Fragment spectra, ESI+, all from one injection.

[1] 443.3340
154.1657 | 49 / 261.1292 | 475 <C10H22NaO6+> / 261.2686 | 15 / 443.3329 | 999 <C23H48NaO6+ (precursor)>
Call: Tentative composition C23H48NaO6+. Likely class: Organooxygen compounds. Estimated probability 0.81. Retention 477 s.
Structure candidates for C23H48O6 [M+Na]+, most likely first: 2-[2-[2-[2-(2-tridecoxyethoxy)ethoxy]ethoxy]ethoxy]ethanol, CCCCCCCCCCCCCOCCOCCOCCOCCOCCO: 27%; CC(C)CCCCCCCCCCOCCOCCOCCOCCOCCO: 6%; something else: 67%

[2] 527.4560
45.0331 | 116 <C2H5O+> / 95.0856 | 51 <C7H11+> / 133.0864 | 143 / 137.1324 | 81 <C10H17+> / 159.0915 | 773 <C10H11N2+> / 159.1559 | 33
160.0754 | 512 <C10H10NO+> / 161.0789 | 91 / 177.1023 | 999 <C10H13N2O+> / 177.1673 | 36 / 333.3543 | 45 / 509.4424 | 290 <C34H57N2O+ (loss of H2O)>
510.4525 | 136 <C34H58N2O+•> / 527.4587 | 623 <C34H59N2O2+ (precursor)>
Call: Likely N-lignoceroyl-5-hydroxytryptamide, CCCCCCCCCCCCCCCCCCCCCCCC(=O)NCCc1c[nH]c2ccc(O)cc12 or a close isomer (C34H58N2O2, [M+H]+). Likely class: Indoles and derivatives. Estimated probability 0.76. Retention 478 s.
Structure candidates for C34H58N2O2 [M+H]+, most likely first: N-lignoceroyl-5-hydroxytryptamide, CCCCCCCCCCCCCCCCCCCCCCCC(=O)NCCc1c[nH]c2ccc(O)cc12: 76%; something else: 24%

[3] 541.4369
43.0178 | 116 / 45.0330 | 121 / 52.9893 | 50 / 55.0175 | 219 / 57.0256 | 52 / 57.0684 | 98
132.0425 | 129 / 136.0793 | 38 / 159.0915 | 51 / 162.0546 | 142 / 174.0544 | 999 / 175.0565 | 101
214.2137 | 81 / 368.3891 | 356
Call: Small ions: 55.0175 C3H3O+, 45.0330 C2H5O+, 43.0178 C2H3O+. No formula scored well. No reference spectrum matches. Retention 472 s.

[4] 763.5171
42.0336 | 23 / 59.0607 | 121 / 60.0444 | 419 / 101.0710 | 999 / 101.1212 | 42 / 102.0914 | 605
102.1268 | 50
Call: Small ions: 102.1268 C6H16N+, 101.0710 C4H9N2O+, 60.0444 C2H6NO+, 59.0607 C2H7N2+. No formula scored well. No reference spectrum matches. Retention 518 s.

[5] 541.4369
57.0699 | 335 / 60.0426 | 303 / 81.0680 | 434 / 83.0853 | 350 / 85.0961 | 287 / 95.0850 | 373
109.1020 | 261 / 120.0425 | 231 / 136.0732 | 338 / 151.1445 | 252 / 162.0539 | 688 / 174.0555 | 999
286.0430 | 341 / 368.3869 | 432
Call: Small ions: 109.1020 C8H13+, 95.0850 C7H11+, 83.0853 C6H11+, 57.0699 C4H9+. No formula scored well. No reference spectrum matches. Retention 470 s.

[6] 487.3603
305.1545 | 183 <C12H26NaO7+> / 305.2507 | 9 / 398.6981 | 12 / 479.3752 | 18 / 487.3614 | 999 <C25H52NaO7+ (precursor)>
Call: Tentatively CCCCCCCCCCCCCOCCOCCOCCOCCOCCOCCO or a related isomer (C25H52O7, [M+Na]+). Estimated probability 0.55. Retention 483 s.
Structure candidates for C25H52O7 [M+Na]+, most likely first: CCCCCCCCCCCCCOCCOCCOCCOCCOCCOCCO: 55%; CC(C)CCCCCCCCCCOCCOCCOCCOCCOCCOCCO: 5%; something else: 40%

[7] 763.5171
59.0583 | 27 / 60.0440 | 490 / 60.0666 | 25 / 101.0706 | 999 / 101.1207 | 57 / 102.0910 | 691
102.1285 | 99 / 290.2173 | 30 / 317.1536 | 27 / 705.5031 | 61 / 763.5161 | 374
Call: Small ions: 102.1285 C6H16N+, 101.0706 C4H9N2O+, 60.0440 C2H6NO+. No formula scored well. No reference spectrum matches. Retention 516 s.

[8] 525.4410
158.0600 | 999 <C10H8NO+> / 158.1154 | 30 / 159.1008 | 28 / 289.2169 | 31 / 327.1975 | 26 / 525.4440 | 466 <C34H57N2O2+ (precursor)>
Call: Tentative composition C34H57N2O2+. Estimated probability 0.71. Retention 471 s.

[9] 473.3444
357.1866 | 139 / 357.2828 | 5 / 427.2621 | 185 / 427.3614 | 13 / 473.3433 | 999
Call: Tentative composition C24H50NaO7+. A better scan would help confirm this. Retention 508 s.

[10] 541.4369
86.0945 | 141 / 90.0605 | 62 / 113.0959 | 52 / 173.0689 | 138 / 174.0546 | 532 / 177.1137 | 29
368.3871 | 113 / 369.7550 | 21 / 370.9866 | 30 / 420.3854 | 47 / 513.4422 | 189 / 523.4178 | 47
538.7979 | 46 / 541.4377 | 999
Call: Losses from the precursor: CO to 513.4422. Candidate ion formulas, none certain: C34H57N2O3+, score 0.15. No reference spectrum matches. Retention 474 s.

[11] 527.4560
57.0689 | 106 <C4H9+> / 71.0848 | 38 / 84.0440 | 49 <C4H6NO+> / 95.0854 | 50 <C7H11+> / 118.0653 | 92 <C8H8N+> / 130.0633 | 80
132.0425 | 53 / 132.0821 | 51 / 142.0656 | 61 <C10H8N+> / 148.0641 | 39 / 148.0769 | 39 / 159.0924 | 514 <C10H11N2+>
160.0757 | 999 <C10H10NO+> / 177.1017 | 164 <C10H13N2O+>
Call: Likely N-lignoceroyl-5-hydroxytryptamide, CCCCCCCCCCCCCCCCCCCCCCCC(=O)NCCc1c[nH]c2ccc(O)cc12 or a close isomer (C34H58N2O2, [M+H]+). Likely class: Indoles and derivatives. Estimated probability 0.76. Retention 478 s.
Structure candidates for C34H58N2O2 [M+H]+, most likely first: N-lignoceroyl-5-hydroxytryptamide, CCCCCCCCCCCCCCCCCCCCCCCC(=O)NCCc1c[nH]c2ccc(O)cc12: 76%; something else: 24%

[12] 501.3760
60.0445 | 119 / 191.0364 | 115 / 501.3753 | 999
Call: Tentative composition C26H54NaO7+. A better scan would help confirm this. Retention 491 s.

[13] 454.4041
43.0183 | 530 <C2H3O+> / 43.0532 | 398 <C3H7+> / 57.0693 | 495 <C4H9+> / 60.0441 | 967 <C2H6NO+> / 69.0695 | 999 <C5H9+> / 70.0668 | 264
81.0686 | 491 / 83.0848 | 940 <C6H11+> / 93.0714 | 495 / 107.0832 | 512 / 123.1136 | 230 / 173.1312 | 477 <C13H17+>
255.2102 | 212 <C19H27+> / 454.4015 | 586 <C31H52NO+ (precursor)>
Call: Tentative composition C31H52NO+. Estimated probability 0.55. Retention 481 s.

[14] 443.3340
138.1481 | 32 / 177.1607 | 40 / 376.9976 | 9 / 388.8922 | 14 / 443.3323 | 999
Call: Tentative composition C23H48NaO6+. A better scan would help confirm this. Retention 508 s.

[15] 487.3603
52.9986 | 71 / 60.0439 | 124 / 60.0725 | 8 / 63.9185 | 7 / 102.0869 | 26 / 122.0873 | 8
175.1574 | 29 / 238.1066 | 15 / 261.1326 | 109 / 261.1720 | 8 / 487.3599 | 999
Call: Tentative composition C25H52NaO7+. A better scan would help confirm this. Retention 486 s.

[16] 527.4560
159.0904 | 148 <C10H11N2+> / 159.1308 | 11 / 159.1570 | 8 / 243.1251 | 66 <C15H17NO2+•> / 243.1788 | 5 / 351.3615 | 38 <C24H47O+>
509.9217 | 37 / 509.9449 | 15 / 527.4576 | 999 <C34H59N2O2+ (precursor)>
Call: Tentatively N-lignoceroyl-5-hydroxytryptamide, CCCCCCCCCCCCCCCCCCCCCCCC(=O)NCCc1c[nH]c2ccc(O)cc12 or a related isomer (C34H58N2O2, [M+H]+). A better scan would help confirm this. Estimated probability 0.51. Retention 483 s.
Structure candidates for C34H58N2O2 [M+H]+, most likely first: N-lignoceroyl-5-hydroxytryptamide, CCCCCCCCCCCCCCCCCCCCCCCC(=O)NCCc1c[nH]c2ccc(O)cc12: 16%; something else: 84%

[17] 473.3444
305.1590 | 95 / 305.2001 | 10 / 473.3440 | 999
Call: Tentative composition C24H50NaO7+. A better scan would help confirm this. Retention 516 s.

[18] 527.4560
57.0688 | 124 <C4H9+> / 118.1334 | 64 / 123.1171 | 59 <C9H15+> / 130.0650 | 151 <C9H8N+> / 132.0449 | 113 <C8H6NO+> / 132.0800 | 181 <C9H10N+>
133.0836 | 58 / 142.0613 | 108 / 148.0738 | 52 / 159.0911 | 784 <C10H11N2+> / 160.0750 | 999 <C10H10NO+> / 160.1219 | 42
177.1010 | 71 <C10H13N2O+> / 185.8844 | 38
Call: Likely N-lignoceroyl-5-hydroxytryptamide, CCCCCCCCCCCCCCCCCCCCCCCC(=O)NCCc1c[nH]c2ccc(O)cc12 or a close isomer (C34H58N2O2, [M+H]+). Estimated probability 0.75. Retention 480 s.
Structure candidates for C34H58N2O2 [M+H]+, most likely first: N-lignoceroyl-5-hydroxytryptamide, CCCCCCCCCCCCCCCCCCCCCCCC(=O)NCCc1c[nH]c2ccc(O)cc12: 75%; something else: 25%

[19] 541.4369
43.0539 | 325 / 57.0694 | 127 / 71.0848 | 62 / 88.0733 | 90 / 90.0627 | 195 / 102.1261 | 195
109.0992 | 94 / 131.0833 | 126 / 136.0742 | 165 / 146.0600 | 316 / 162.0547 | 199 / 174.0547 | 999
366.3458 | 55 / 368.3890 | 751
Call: Small ions: 71.0848 C5H11+, 57.0694 C4H9+, 43.0539 C3H7+. No formula scored well. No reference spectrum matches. Retention 475 s.

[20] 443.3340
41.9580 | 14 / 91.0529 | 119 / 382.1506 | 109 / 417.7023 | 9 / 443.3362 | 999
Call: Tentative composition C23H48NaO6+. A better scan would help confirm this. Retention 472 s.

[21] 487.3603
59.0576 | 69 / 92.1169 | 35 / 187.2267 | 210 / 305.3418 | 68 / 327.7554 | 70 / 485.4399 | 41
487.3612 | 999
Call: Tentative composition C25H52NaO7+. A better scan would help confirm this. Retention 507 s.

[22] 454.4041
44.0488 | 601 <C2H6N+> / 45.0333 | 334 <C2H5O+> / 69.0696 | 474 <C5H9+> / 69.0919 | 128 / 70.0649 | 552 <C4H8N+> / 71.0853 | 592 <C5H11+>
81.0687 | 669 <C6H9+> / 83.0845 | 999 <C6H11+> / 90.0626 | 172 / 135.0820 | 691 / 149.1301 | 642 / 297.2176 | 232
436.3964 | 146 / 454.4011 | 908 <C31H52NO+ (precursor)>
Call: Tentative composition C31H52NO+. Estimated probability 0.64. Retention 486 s.
Structure candidates, most likely first: C=CC(=O)N(C)C1CCC2(C)C(=CCC3C2CCC2(C)C(C(C)CCCC(C)C)CCC32)C1 as [M+H]+: 13%; CON=C1CCC2(C)C3=C(CCC2C1(C)C)C1(C)CCC(C(C)CCC=C(C)C)C1(C)CC3 as [M+H]+: 7%; N-[2-(4-methoxyphenyl)ethyl]docos-13-enamide, CCCCCCCCC=CCCCCCCCCCCCC(=O)NCCc1ccc(OC)cc1 as [M+H-H2O]+: 6%; something else: 74%

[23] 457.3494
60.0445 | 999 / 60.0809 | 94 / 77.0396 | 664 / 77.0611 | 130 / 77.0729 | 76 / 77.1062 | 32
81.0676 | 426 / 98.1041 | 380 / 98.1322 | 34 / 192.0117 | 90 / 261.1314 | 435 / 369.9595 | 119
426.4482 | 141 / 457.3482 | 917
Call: Tentative composition C24H50NaO6+. A better scan would help confirm this. Retention 508 s.

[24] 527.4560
57.0706 | 103 <C4H9+> / 83.0856 | 95 <C6H11+> / 85.1020 | 92 <C6H13+> / 97.0997 | 72 / 115.0532 | 84 <C9H7+> / 118.0659 | 44 <C8H8N+>
130.0655 | 117 <C9H8N+> / 132.0798 | 142 <C9H10N+> / 159.0909 | 398 <C10H11N2+> / 160.0757 | 999 <C10H10NO+> / 161.0800 | 93 / 175.0835 | 55
177.1006 | 305 / 187.0835 | 85
Call: Likely N-lignoceroyl-5-hydroxytryptamide, CCCCCCCCCCCCCCCCCCCCCCCC(=O)NCCc1c[nH]c2ccc(O)cc12 or a close isomer (C34H58N2O2, [M+H]+). Likely class: Indoles and derivatives. Estimated probability 0.75. Retention 475 s.
Structure candidates for C34H58N2O2 [M+H]+, most likely first: N-lignoceroyl-5-hydroxytryptamide, CCCCCCCCCCCCCCCCCCCCCCCC(=O)NCCc1c[nH]c2ccc(O)cc12: 75%; something else: 25%

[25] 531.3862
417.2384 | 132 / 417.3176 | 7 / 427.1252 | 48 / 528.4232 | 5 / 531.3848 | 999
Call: Composition C27H56NaO8+; not identified further. This ion alone may not settle the call. Retention 481 s.

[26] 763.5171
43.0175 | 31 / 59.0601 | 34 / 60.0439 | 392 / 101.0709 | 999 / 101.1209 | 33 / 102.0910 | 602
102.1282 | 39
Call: Small ions: 101.0709 C4H9N2O+, 60.0439 C2H6NO+. No formula scored well. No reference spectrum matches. Retention 516 s.

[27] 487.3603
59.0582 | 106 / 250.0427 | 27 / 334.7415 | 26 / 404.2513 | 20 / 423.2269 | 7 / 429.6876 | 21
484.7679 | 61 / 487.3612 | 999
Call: Tentative composition C25H52NaO7+. A better scan would help confirm this. Retention 495 s.

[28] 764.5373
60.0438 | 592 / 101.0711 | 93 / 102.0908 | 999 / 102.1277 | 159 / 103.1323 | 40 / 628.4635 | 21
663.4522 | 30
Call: Small ions: 102.1277 C6H16N+, 101.0711 C4H9N2O+, 60.0438 C2H6NO+. No formula scored well. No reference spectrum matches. Retention 513 s.

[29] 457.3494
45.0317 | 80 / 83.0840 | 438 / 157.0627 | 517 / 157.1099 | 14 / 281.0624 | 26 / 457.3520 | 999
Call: Tentative composition C24H50NaO6+. A better scan would help confirm this. Retention 492 s.

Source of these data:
Sample origin: Thapsia garganica
Preparation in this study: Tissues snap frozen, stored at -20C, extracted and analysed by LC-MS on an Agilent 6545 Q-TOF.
Data set: Thapsia Chemical Defense
MassIVE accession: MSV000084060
